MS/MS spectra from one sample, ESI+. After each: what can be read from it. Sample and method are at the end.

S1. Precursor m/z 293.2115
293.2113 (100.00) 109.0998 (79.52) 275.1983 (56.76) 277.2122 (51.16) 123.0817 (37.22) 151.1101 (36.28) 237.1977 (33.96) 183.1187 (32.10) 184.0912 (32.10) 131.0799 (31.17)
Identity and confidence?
Tentative composition C18H29O3+. Much of the strong signal is not assigned to this ion. Elutes at 4.6 min.

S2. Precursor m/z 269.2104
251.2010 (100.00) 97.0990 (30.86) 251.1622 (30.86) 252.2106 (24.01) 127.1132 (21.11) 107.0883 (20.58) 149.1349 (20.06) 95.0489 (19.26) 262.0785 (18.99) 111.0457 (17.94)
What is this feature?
Mass differences fit H2O to 251.2010. Small ions: 127.1132 C8H15O+. Elutes at 4.7 min.

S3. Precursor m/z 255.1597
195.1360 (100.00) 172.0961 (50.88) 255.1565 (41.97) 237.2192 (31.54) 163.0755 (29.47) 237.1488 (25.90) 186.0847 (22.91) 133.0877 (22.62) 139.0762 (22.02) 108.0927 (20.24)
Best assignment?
Tentative composition C14H23O4+. Much of the strong signal is not assigned to this ion. Elutes at 4.6 min.

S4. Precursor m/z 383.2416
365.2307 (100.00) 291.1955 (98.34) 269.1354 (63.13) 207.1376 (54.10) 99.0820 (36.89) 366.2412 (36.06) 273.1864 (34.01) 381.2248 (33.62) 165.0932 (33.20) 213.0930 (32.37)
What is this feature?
Mass differences fit H2O to 365.2307. Small ions: 99.0820 C6H11O+. Elutes at 5.0 min.

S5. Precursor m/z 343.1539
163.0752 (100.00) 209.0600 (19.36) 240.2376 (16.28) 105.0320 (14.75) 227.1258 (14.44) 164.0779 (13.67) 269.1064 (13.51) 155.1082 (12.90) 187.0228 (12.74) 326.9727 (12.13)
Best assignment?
C20H23O5+; most likely C20H22O5 as [M+H]+. No structure assigned. Elutes at 4.8 min.
Annotated peaks: m/z 227.1258 C12H19O4+ (C8H4O lost); m/z 209.0600 C14H9O2+ (C6H14O3 lost); m/z 163.0752 C10H11O2+ (C10H12O3 lost); m/z 155.1082 C9H15O2+ (C11H8O3 lost)
Candidates for C20H22O5 [M+H]+, with the chance of each: Di(propylene glycol) dibenzoate, CC(COCC(C)OC(=O)c1ccccc1)OC(=O)c1ccccc1: 0.41; 2-(2-benzoyloxypropoxy)propyl benzoate, CC(COC(=O)c1ccccc1)OCC(C)OC(=O)c1ccccc1: 0.03; none of these: 0.56

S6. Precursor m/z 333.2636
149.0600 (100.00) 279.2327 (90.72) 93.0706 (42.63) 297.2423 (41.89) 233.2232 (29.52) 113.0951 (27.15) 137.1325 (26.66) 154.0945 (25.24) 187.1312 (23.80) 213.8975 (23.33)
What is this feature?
Tentative composition C18H37O5+. This scan alone may not settle the call. Elutes at 4.9 min.

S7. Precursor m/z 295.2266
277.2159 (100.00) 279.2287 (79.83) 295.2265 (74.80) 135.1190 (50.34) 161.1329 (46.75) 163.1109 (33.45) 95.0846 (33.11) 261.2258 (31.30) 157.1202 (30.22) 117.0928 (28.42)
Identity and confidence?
Composition C18H31O3+; not identified further. Much of the strong signal is not assigned to this ion. Elutes at 4.9 min.

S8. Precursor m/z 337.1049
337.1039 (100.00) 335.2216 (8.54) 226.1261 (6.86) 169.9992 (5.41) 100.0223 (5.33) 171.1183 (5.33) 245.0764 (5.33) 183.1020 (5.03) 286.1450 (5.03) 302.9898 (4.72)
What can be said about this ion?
Tentative composition C18H18NaO5+. Another ion of the same compound would help confirm this. Elutes at 4.6 min.

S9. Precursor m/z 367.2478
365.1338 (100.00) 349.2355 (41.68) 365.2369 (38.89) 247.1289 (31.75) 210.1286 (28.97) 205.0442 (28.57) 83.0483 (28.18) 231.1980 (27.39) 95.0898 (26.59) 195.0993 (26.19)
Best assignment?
Tentative composition C21H35O5+. Much of the strong signal is not assigned to this ion. Elutes at 4.7 min.

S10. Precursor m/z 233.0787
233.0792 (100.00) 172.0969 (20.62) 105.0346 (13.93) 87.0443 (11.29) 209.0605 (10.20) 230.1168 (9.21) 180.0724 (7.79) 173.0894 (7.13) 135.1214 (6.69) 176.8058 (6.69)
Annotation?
Tentative composition C11H14NaO4+. Another ion of the same compound would help confirm this. Elutes at 5.2 min.

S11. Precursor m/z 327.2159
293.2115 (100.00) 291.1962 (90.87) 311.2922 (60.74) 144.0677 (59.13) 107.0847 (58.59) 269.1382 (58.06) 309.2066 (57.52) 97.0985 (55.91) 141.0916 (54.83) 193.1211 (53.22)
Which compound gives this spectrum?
Tentative composition C18H31O5+. This scan alone may not settle the call. Much of the strong signal is not assigned to this ion. Elutes at 4.9 min.

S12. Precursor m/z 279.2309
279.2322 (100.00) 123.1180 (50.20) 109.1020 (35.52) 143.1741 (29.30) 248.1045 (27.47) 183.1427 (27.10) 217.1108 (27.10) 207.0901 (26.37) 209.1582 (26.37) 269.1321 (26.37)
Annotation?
Tentative composition C18H31O2+. This scan alone may not settle the call. Much of the strong signal is not assigned to this ion. Elutes at 4.9 min.

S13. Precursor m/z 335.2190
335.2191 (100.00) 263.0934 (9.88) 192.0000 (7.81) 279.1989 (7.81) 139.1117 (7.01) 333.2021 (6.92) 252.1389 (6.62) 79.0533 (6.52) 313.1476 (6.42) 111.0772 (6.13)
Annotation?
Composition C18H32NaO4+; not identified further. Another ion of the same compound would help confirm this. Elutes at 5.3 min.

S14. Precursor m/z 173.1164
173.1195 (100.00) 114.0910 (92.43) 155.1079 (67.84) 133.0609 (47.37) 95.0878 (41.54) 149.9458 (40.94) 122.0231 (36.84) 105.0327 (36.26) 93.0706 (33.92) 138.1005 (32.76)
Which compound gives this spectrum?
Unknown. Elutes at 4.6 min.

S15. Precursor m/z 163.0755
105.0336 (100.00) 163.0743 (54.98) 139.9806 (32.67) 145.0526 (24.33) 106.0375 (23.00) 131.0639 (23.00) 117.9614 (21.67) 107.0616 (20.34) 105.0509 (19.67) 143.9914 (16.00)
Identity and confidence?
C10H11O2+; most likely C10H10O2 as [M+H]+. No structure assigned. Much of the strong signal is not assigned to this ion. Elutes at 4.7 min.

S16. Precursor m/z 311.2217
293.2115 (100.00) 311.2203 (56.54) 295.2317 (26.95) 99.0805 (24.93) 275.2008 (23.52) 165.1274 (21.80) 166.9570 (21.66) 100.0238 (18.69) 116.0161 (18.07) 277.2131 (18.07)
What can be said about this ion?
Composition C18H31O4+; not identified further. Much of the strong signal is not assigned to this ion. Elutes at 4.5 min.

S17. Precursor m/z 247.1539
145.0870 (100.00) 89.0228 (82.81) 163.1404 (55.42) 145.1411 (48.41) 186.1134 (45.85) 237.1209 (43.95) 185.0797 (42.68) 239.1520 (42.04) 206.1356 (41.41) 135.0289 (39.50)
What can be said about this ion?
Tentative composition C12H23O5+. This scan alone may not settle the call. Much of the strong signal is not assigned to this ion. Elutes at 4.9 min.

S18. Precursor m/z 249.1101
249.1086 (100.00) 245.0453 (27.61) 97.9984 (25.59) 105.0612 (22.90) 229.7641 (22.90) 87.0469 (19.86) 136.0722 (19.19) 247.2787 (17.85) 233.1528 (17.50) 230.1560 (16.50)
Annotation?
Tentative composition C12H18NaO4+. This scan alone may not settle the call. Much of the strong signal is not assigned to this ion. Elutes at 5.2 min.

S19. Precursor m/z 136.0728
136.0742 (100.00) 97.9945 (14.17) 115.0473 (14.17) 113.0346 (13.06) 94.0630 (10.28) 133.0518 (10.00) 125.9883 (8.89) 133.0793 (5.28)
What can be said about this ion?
Tentative composition C6H11NNaO+. This scan alone may not settle the call. Elutes at 4.8 min.

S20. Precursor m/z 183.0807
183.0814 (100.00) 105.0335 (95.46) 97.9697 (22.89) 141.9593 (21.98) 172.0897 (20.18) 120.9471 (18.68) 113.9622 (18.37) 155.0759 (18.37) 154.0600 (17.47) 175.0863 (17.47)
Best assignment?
Tentatively Benzophenone, O=C(c1ccccc1)c1ccccc1 or a related isomer (C13H10O, [M+H]+). Much of the strong signal is not assigned to this ion. Elutes at 5.2 min.

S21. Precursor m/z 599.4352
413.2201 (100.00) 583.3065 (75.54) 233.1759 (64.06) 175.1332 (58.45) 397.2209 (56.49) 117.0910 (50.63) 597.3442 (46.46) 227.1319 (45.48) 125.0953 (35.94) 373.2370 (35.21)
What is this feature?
Tentative composition C30H63O11+. This scan alone may not settle the call. Much of the strong signal is not assigned to this ion. Elutes at 5.2 min.

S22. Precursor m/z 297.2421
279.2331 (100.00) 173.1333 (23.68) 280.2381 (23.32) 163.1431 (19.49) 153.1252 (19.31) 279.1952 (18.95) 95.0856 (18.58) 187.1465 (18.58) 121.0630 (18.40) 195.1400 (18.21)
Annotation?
Tentative composition C18H33O3+. Much of the strong signal is not assigned to this ion. Elutes at 4.9 min.

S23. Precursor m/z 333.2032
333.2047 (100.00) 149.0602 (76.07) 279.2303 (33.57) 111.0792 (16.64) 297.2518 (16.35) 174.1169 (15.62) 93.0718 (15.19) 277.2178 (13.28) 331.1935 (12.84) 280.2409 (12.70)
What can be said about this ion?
Tentative composition C18H30NaO4+. Another ion of the same compound would help confirm this. Elutes at 5.0 min.

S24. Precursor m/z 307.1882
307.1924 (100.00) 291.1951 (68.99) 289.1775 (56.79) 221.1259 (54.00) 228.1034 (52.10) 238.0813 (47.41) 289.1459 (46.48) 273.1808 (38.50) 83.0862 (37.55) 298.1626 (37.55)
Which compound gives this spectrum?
Tentative composition C18H27O4+. This scan alone may not settle the call. Much of the strong signal is not assigned to this ion. Elutes at 5.0 min.

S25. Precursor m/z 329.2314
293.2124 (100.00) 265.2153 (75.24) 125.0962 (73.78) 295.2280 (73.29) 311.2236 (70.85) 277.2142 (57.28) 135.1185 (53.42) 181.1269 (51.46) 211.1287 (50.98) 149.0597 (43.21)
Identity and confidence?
Tentative composition C18H33O5+. This scan alone may not settle the call. Much of the strong signal is not assigned to this ion. Elutes at 5.1 min.

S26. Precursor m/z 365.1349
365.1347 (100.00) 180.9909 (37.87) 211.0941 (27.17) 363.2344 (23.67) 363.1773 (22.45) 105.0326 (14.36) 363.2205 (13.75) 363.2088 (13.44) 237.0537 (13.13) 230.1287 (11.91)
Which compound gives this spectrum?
Tentative composition C20H22NaO5+. Another ion of the same compound would help confirm this. Elutes at 5.3 min.

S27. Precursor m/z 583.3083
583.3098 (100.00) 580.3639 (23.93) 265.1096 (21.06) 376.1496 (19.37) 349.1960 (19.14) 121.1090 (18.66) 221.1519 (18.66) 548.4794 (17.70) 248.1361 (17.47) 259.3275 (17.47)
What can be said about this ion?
Tentative composition C28H48NaO11+. Another ion of the same compound would help confirm this. Elutes at 5.1 min.
Annotated peaks: m/z 583.3098 C28H48NaO11+ precursor; m/z 349.1960 C18H30NaO5+; m/z 265.1096 C14H17O5+

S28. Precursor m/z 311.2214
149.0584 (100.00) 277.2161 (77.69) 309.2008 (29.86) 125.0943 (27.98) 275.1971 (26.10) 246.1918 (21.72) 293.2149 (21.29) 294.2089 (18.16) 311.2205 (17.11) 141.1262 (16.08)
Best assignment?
Composition C18H31O4+; not identified further. This scan alone may not settle the call. Much of the strong signal is not assigned to this ion. Elutes at 5.2 min.

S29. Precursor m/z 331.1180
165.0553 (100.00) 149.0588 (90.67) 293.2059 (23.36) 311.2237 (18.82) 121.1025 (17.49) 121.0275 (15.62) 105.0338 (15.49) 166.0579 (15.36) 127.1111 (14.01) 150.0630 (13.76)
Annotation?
Tentative composition C18H19O6+. Elutes at 4.7 min.
Annotated peaks: m/z 165.0553 C9H9O3+ (C9H10O3 lost); m/z 149.0588 C9H9O2+ (C9H10O4 lost); m/z 121.1025 C9H13+; m/z 121.0275 C7H5O2+; m/z 105.0338 C7H5O+

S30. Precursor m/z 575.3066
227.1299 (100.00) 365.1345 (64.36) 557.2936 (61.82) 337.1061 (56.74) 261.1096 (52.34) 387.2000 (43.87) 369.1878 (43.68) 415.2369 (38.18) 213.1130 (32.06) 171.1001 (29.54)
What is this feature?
Tentative composition C28H47O12+. Elutes at 5.0 min.
Annotated peaks: m/z 557.2936 C28H45O11+ (H2O lost); m/z 415.2369 C21H35O8+ (C7H12O4 lost); m/z 387.2000 C19H31O8+ (C9H16O4 lost); m/z 369.1878 C19H29O7+; m/z 227.1299 C12H19O4+; m/z 213.1130 C11H17O4+; m/z 171.1001 C9H15O3+

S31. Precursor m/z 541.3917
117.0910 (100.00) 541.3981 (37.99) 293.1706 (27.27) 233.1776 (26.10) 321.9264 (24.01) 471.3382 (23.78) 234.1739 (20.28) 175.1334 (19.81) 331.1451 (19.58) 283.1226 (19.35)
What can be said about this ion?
Tentative composition C27H57O10+. This scan alone may not settle the call. Much of the strong signal is not assigned to this ion. Elutes at 4.9 min.

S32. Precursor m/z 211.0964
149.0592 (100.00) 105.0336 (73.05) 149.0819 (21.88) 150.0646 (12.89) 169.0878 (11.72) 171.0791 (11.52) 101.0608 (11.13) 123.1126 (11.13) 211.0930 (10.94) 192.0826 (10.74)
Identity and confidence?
C11H15O4+; most likely C11H14O4 as [M+H]+. No structure assigned. Class: Benzene and substituted derivatives. Elutes at 5.2 min.
Annotated peaks: m/z 149.0592 C9H9O2+ (C2H6O2 lost); m/z 105.0336 C7H5O+ (C4H10O3 lost); m/z 101.0608 C5H9O2+ (C6H6O2 lost)
Candidates for C11H14O4 [M+H]+, with the chance of each: 2-(2-Hydroxyethoxy)ethyl benzoate, O=C(OCCOCCO)c1ccccc1: 0.38; 2-(methoxymethoxy)ethyl benzoate, COCOCCOC(=O)c1ccccc1: 0.07; none of these: 0.55

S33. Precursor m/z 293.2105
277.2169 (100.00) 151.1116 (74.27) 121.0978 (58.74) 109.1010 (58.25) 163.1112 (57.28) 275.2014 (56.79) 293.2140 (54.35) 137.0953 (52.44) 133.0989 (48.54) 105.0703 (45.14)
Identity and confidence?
Tentative composition C18H29O3+. Much of the strong signal is not assigned to this ion. Elutes at 5.1 min.

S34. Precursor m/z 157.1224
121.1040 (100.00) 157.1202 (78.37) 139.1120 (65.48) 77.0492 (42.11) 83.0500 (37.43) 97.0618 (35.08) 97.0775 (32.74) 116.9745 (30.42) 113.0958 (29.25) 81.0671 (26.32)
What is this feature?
Mass differences fit H2O to 139.1120. Small ions: 97.0775 C5H9N2+. Elutes at 4.5 min.

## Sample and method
Organism: Homo sapiens
MS platform: maXis (Bruker Daltonics maXis series)
Study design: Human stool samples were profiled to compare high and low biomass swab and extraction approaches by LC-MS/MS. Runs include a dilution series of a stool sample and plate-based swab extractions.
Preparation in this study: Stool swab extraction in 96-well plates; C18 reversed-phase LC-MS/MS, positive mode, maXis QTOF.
Material: human stool
Data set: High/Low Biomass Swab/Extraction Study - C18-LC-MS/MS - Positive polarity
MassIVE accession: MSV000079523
